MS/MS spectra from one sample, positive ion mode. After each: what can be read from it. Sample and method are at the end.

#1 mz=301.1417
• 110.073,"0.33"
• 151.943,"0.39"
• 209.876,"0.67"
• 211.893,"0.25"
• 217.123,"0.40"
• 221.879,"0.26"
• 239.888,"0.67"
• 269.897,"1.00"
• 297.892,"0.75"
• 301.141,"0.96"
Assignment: Unknown. RT 10.9 min.

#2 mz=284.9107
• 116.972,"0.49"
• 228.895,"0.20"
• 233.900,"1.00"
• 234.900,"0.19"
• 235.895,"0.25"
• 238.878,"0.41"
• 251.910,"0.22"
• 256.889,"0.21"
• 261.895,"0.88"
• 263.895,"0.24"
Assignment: Likely inorganic or metal-containing ion. Confidence 0.80. RT 10.9 min.

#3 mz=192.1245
• 108.056,"0.07" C5H6N3+
• 109.076,"0.04"
• 110.072,"0.06" C5H8N3+
• 125.082,"0.39" C5H9N4+
• 126.066,"0.23"
• 135.044,"0.14"
• 149.082,"1.00" C7H9N4+
• 150.087,"0.07"
• 151.098,"0.14" C7H11N4+
• 192.124,"0.75" C9H14N5+ precursor
Assignment: C9H14N5+; most likely C9H13N5 as [M+H]+. No structure assigned. Confidence 0.86. RT 10.9 min.

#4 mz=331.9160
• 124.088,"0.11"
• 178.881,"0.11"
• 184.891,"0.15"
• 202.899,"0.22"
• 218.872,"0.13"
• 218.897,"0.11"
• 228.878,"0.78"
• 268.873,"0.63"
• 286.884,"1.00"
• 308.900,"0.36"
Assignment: Likely inorganic or metal-containing ion. Confidence 0.80. RT 10.9 min.

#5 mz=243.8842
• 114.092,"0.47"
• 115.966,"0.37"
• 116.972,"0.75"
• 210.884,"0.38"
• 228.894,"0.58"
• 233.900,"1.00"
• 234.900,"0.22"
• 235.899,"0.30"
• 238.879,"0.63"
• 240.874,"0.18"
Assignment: Likely inorganic or metal-containing ion. Confidence 0.80. RT 10.9 min.

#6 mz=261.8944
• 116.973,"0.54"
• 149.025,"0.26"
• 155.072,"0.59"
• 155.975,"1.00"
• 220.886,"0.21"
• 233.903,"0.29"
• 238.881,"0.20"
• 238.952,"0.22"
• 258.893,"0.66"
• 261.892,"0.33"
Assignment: Likely inorganic or metal-containing ion. Confidence 0.80. RT 10.9 min.

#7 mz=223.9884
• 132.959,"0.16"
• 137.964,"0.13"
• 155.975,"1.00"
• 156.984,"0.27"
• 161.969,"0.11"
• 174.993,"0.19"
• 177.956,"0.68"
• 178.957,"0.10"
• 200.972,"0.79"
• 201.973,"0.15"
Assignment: Likely inorganic or metal-containing ion. Confidence 0.80. RT 10.9 min.

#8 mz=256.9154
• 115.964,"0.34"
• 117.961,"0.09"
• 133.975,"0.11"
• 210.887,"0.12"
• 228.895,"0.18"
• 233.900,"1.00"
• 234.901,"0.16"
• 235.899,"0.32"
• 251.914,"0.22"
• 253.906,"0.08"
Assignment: Likely inorganic or metal-containing ion. Confidence 0.80. RT 10.9 min.

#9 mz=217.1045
• 83.050,"0.11" C5H7O+
• 101.060,"0.11" C5H9O2+
• 111.044,"0.46" C6H7O2+
• 129.055,"0.19" C6H9O3+
• 135.926,"0.29"
• 153.937,"1.00"
• 155.070,"0.74"
• 171.950,"0.19"
• 173.081,"0.64" C8H13O4+
• 175.100,"0.16"
Assignment: Best ion formula, uncertain: C10H17O5+. Confidence 0.73. RT 10.9 min.

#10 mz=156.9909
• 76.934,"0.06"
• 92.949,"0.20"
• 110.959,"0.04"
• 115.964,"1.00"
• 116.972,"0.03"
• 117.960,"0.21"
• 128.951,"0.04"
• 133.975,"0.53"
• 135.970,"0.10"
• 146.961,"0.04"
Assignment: Likely inorganic or metal-containing ion. Confidence 0.80. RT 10.9 min.

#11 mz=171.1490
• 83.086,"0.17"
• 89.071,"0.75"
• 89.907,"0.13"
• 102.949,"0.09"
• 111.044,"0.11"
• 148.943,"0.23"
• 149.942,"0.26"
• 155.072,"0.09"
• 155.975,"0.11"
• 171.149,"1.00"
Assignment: C9H19N2O+; most likely C9H18N2O as [M+H]+. No structure assigned. RT 10.9 min.

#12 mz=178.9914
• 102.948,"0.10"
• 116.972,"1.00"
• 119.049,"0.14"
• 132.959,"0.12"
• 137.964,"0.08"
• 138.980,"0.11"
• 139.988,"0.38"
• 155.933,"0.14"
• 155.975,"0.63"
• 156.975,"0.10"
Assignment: Likely inorganic or metal-containing ion. Confidence 0.80. RT 11.0 min.

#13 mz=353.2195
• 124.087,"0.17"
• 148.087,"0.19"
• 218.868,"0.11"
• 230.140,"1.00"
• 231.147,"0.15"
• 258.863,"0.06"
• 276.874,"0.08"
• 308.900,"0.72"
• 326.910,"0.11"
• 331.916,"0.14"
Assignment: Likely magnesium adduct ion: MgC13H35N3O4S+. Confidence 0.71. RT 11.0 min.

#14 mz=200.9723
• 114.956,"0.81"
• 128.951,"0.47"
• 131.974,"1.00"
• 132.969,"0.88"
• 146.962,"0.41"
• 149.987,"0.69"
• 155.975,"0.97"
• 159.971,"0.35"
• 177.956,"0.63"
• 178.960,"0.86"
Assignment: Likely inorganic or metal-containing ion. Confidence 0.80. RT 11.0 min.

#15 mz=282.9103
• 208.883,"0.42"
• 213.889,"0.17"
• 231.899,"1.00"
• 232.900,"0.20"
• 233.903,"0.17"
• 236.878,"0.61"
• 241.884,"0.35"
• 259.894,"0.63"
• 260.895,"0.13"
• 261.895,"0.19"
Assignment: Likely inorganic or metal-containing ion. Confidence 0.80. RT 11.0 min.

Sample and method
Sample origin: Homo sapiens
Mass spectrometer: Q Exactive
Study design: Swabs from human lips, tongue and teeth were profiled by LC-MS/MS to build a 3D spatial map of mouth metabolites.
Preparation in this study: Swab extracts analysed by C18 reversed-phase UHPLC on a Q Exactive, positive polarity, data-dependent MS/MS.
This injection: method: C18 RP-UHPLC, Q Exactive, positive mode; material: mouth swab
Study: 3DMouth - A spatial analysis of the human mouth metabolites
